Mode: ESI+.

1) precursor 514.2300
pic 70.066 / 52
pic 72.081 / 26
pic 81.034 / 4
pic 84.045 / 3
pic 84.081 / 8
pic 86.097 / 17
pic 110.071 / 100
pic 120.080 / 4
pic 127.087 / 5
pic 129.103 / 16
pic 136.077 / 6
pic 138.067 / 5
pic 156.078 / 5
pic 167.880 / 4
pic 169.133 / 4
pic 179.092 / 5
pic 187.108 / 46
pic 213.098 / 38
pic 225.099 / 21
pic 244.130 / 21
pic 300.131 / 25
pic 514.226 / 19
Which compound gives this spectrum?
Ion formula probably C20H37N5NaO7S+. This ion alone may not settle the call. Confidence 0.67. Retention time: 79 s.
Peak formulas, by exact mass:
m/z 70.066 C4H8N+
m/z 72.081 C4H10N+
m/z 81.034 C5H5O+
m/z 84.081 C5H10N+
m/z 86.097 C5H12N+
m/z 110.071 C5H8N3+
m/z 127.087 C6H11N2O+
m/z 138.067 C6H8N3O+
m/z 169.133 C9H17N2O+
m/z 187.108 C8H15N2O3+
m/z 213.098 C8H13N4O3+
m/z 225.099 C9H13N4O3+
m/z 300.131 C11H18N5O5+
m/z 514.226 C20H37N5NaO7S+ precursor

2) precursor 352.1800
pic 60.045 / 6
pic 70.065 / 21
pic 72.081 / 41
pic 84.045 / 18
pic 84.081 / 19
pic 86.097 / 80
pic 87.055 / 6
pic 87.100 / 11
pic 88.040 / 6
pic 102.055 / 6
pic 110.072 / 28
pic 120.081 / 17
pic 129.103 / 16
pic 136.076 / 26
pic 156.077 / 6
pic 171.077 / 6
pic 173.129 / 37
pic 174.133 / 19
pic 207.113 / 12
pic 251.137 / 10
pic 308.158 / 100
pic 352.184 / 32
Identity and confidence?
Low-mass fragments fit 173.129 C8H17N2O2+, 136.076 C8H10NO+, 120.081 C8H10N+, 110.072 C5H8N3+, 102.055 C4H8NO2+, 88.040 C3H6NO2+, 87.055 C3H7N2O+, 86.097 C5H12N+, 84.081 C5H10N+, 84.045 C4H6NO+, 72.081 C4H10N+, 70.065 C4H8N+, 60.045 C2H6NO+. Commonly read as 136.076 (tyrosine immonium), 120.081 (phenylalanine immonium), 110.072 (histidine immonium), though other structures fit. Retention time: 100 s.

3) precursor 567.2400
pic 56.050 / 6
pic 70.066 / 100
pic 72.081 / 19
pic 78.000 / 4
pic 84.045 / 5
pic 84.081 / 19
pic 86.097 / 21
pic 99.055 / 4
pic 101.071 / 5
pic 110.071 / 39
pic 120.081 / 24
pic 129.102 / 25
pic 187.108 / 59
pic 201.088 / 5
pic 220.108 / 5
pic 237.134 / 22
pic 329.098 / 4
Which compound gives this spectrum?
Low-mass fragments fit 120.081 C8H10N+, 110.071 C5H8N3+, 86.097 C5H12N+, 84.081 C5H10N+, 72.081 C4H10N+, 70.066 C4H8N+, 56.050 C3H6N+. Commonly read as 120.081 (phenylalanine immonium), 110.071 (histidine immonium), 86.097 (leucine or isoleucine immonium), though other structures fit. Retention time: 111 s.

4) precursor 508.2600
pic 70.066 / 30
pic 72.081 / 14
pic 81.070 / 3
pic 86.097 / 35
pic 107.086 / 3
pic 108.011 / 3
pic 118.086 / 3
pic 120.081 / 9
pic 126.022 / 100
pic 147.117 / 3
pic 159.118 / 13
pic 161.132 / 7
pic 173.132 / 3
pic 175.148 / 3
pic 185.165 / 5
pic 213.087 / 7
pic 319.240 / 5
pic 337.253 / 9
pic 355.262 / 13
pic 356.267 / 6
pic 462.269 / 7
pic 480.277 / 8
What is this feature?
Low-mass fragments fit 161.132 C12H17+, 159.118 C12H15+, 120.081 C8H10N+, 86.097 C5H12N+, 72.081 C4H10N+, 70.066 C4H8N+. Commonly read as 86.097 (leucine or isoleucine immonium), 70.066 (proline immonium), though other structures fit. Retention time: 221 s.

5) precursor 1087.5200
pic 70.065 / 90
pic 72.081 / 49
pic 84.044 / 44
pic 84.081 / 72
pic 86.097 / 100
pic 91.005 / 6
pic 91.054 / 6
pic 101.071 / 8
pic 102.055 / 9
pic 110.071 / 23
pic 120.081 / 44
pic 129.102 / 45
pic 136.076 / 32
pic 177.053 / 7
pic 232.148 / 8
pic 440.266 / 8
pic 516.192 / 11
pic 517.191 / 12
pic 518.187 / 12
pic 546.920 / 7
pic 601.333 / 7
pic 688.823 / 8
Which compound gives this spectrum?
Low-mass fragments fit 136.076 C8H10NO+, 120.081 C8H10N+, 110.071 C5H8N3+, 102.055 C4H8NO2+, 101.071 C4H9N2O+, 91.054 C7H7+, 86.097 C5H12N+, 84.081 C5H10N+, 84.044 C4H6NO+, 72.081 C4H10N+, 70.065 C4H8N+. Commonly read as 136.076 (tyrosine immonium), 120.081 (phenylalanine immonium), 110.071 (histidine immonium), though other structures fit. Retention time: 265 s.

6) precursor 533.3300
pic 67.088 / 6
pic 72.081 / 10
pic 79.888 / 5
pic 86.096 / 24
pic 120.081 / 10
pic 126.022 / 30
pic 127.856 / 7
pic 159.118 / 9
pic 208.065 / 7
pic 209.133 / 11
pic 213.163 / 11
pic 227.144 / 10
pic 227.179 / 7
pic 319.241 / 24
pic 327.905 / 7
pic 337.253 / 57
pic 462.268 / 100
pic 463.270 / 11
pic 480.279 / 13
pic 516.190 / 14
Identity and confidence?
Low-mass fragments fit 159.118 C12H15+, 120.081 C8H10N+, 86.096 C5H12N+, 72.081 C4H10N+. Commonly read as 86.096 (leucine or isoleucine immonium), though other structures fit. Retention time: 270 s.

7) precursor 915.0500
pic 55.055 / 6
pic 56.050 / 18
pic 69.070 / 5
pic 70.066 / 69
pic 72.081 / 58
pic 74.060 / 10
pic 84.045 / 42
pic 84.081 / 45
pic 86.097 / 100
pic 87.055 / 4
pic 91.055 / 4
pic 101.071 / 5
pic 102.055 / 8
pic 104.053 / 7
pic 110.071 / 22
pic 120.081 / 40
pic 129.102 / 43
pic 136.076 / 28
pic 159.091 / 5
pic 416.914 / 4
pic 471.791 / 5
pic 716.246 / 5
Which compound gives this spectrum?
Low-mass fragments fit 136.076 C8H10NO+, 120.081 C8H10N+, 110.071 C5H8N3+, 102.055 C4H8NO2+, 86.097 C5H12N+, 84.081 C5H10N+, 84.045 C4H6NO+, 74.060 C3H8NO+, 72.081 C4H10N+, 70.066 C4H8N+, 56.050 C3H6N+, 55.055 C4H7+. Commonly read as 136.076 (tyrosine immonium), 120.081 (phenylalanine immonium), 110.071 (histidine immonium), though other structures fit. Retention time: 301 s.

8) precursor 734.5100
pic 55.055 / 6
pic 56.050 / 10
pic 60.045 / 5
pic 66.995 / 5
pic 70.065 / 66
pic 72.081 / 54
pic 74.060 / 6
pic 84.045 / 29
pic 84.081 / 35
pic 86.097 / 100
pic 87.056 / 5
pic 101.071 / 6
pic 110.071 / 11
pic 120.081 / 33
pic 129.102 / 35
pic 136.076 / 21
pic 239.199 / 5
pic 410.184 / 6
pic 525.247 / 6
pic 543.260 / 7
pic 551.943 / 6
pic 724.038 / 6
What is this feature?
Low-mass fragments fit 136.076 C8H10NO+, 120.081 C8H10N+, 110.071 C5H8N3+, 101.071 C4H9N2O+, 86.097 C5H12N+, 84.081 C5H10N+, 84.045 C4H6NO+, 74.060 C3H8NO+, 72.081 C4H10N+, 70.065 C4H8N+, 56.050 C3H6N+, 55.055 C4H7+. Commonly read as 136.076 (tyrosine immonium), 120.081 (phenylalanine immonium), 86.097 (leucine or isoleucine immonium), though other structures fit. Retention time: 305 s.

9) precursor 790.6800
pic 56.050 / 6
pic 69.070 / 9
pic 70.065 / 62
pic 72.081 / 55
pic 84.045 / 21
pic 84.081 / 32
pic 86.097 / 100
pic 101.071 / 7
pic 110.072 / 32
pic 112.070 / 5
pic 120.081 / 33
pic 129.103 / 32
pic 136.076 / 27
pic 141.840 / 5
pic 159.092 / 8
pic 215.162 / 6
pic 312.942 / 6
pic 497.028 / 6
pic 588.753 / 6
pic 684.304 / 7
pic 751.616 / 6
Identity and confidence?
Low-mass fragments fit 159.092 C10H11N2+, 136.076 C8H10NO+, 120.081 C8H10N+, 101.071 C4H9N2O+, 86.097 C5H12N+, 84.081 C5H10N+, 84.045 C4H6NO+, 72.081 C4H10N+, 70.065 C4H8N+, 69.070 C5H9+, 56.050 C3H6N+. Commonly read as 136.076 (tyrosine immonium), 120.081 (phenylalanine immonium), 86.097 (leucine or isoleucine immonium), though other structures fit. Retention time: 321 s.

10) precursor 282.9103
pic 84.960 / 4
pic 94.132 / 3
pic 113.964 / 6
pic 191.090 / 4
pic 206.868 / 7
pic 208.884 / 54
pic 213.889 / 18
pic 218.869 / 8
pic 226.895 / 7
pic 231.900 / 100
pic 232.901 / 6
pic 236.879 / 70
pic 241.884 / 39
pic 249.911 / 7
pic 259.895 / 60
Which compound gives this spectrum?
Likely inorganic or metal-containing ion. Confidence 0.80. Retention time: 321 s.

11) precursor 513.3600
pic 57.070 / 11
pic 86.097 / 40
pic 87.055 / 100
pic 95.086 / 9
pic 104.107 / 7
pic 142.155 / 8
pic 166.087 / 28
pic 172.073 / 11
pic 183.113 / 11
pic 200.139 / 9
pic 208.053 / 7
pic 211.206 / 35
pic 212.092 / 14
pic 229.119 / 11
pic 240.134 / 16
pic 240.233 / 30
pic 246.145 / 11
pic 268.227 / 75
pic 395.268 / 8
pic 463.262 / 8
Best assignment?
Low-mass fragments fit 104.107 C5H14NO+, 95.086 C7H11+, 87.055 C3H7N2O+, 86.097 C5H12N+, 57.070 C4H9+. Commonly read as 86.097 (leucine or isoleucine immonium), though other structures fit. Retention time: 376 s.

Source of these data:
Sample origin: Mus musculus
Instrument: Q Exactive
Run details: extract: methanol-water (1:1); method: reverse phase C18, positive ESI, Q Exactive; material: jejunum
Data set: ABX 3D Mouse Plates 1-16
